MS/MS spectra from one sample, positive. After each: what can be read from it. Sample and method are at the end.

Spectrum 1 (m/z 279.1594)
90.1094 3
95.0860 4
99.0443 4 C5H7O2+
107.0855 4 C8H11+
109.0657 6 C7H9O+
109.1017 8 C8H13+
121.1011 6 C9H13+
123.0805 5 C8H11O+
125.0599 4
125.0953 4
131.0623 3
135.0811 5 C9H11O+
137.0965 12 C9H13O+
149.0237 100 C8H5O3+
151.0782 5
151.1109 5
153.8168 4
159.1174 3
177.1288 6
191.1050 10
201.1655 3
203.1080 4
218.1009 30
219.1071 49
219.1393 5 C14H19O2+
221.1155 8
233.1173 3
233.1519 7
237.1137 3
243.1379 10 C16H19O2+
243.1757 5
261.1094 5
261.1501 12 C16H21O3+
261.1853 15
261.2213 8
273.9315 3
ID: C16H23O4+; most likely C16H22O4 as [M+H]+. No structure assigned. Class: Benzene and substituted derivatives. Observed at 3.1 min.

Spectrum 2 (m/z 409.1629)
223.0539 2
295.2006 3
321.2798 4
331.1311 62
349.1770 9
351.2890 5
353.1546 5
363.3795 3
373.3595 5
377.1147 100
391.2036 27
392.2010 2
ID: Ion formula probably C22H26NaO6+. Another ion of the same compound would help confirm this. Observed at 3.6 min.

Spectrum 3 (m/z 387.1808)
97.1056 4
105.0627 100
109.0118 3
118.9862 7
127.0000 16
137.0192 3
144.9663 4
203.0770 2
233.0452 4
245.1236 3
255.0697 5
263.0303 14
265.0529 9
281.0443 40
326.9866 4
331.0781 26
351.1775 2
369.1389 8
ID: Ion formula probably C22H27O6+. This scan alone may not settle the call. Much of the strong signal is not assigned to this ion. Observed at 3.4 min.

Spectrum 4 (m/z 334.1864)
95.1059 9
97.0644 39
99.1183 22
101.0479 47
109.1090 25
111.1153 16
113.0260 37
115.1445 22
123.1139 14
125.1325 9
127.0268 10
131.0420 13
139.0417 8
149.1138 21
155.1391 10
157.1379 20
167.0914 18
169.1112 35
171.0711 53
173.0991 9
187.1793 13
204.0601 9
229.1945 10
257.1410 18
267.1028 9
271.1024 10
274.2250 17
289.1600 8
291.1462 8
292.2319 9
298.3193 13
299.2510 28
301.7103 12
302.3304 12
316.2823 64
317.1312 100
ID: Ion formula C15H28NO7+; adduct and structure open. This scan alone may not settle the call. Much of the strong signal is not assigned to this ion. Observed at 3.3 min.

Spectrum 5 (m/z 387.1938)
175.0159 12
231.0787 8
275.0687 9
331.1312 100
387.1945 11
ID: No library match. Formula candidates: C19H32O6P+ (score 0.58, explains 100%); C24H28NaO3+ (score 0.09, explains 100%). If C19H32O6P+: assigned ions: 331.1312 C15H24O6P+, 275.0687 C11H16O6P+, 231.0787 C10H16O4P+, 175.0159 C6H8O4P+. Precursor loses C4H8 to 331.1312. Observed at 3.8 min.

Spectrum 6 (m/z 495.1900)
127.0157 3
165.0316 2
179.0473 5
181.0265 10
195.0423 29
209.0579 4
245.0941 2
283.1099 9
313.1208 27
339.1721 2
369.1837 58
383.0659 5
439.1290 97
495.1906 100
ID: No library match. Formula candidates: C21H37O9P2+ (score 0.14, explains 100%). Precursor loses C4H8 to 439.1290. Observed at 3.8 min.

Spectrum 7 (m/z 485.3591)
128.0735 3
184.1335 100 C10H18NO2+
302.1807 19
385.2409 17
ID: C26H49N2O6+; most likely C26H48N2O6 as [M+H]+. No structure assigned. This scan alone may not settle the call. Observed at 3.5 min.
Chance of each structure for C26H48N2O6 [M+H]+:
- CC1(C)CC(OC(=O)CCC(=O)OC2CC(C)(C)N(CCO)C(C)(C)C2)CC(C)(C)N1CCO, p=18%
- CC1(C)CC(O)CC(C)(C)N1CCOC(=O)CCC(=O)OCCN1C(C)(C)CC(O)CC1(C)C (in silico), p=7%
- CCON1C(C)(C)CC(OC(=O)CCC(=O)OC2CC(C)(C)N(OCC)C(C)(C)C2)CC1(C)C, p=5%
- CC(O)N1C(C)(C)CC(OC(=O)CCC(=O)OC2CC(C)(C)N(C(C)O)C(C)(C)C2)CC1(C)C, p=4%
- something else, p=66%

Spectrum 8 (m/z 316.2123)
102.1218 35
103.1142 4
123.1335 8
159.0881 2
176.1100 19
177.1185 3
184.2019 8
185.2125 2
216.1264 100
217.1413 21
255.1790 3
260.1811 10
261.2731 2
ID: Ion formula C16H30NO5+; adduct and structure open. This scan alone may not settle the call. Observed at 3.1 min.

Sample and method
MS platform: LTQ Velos ETD
Sample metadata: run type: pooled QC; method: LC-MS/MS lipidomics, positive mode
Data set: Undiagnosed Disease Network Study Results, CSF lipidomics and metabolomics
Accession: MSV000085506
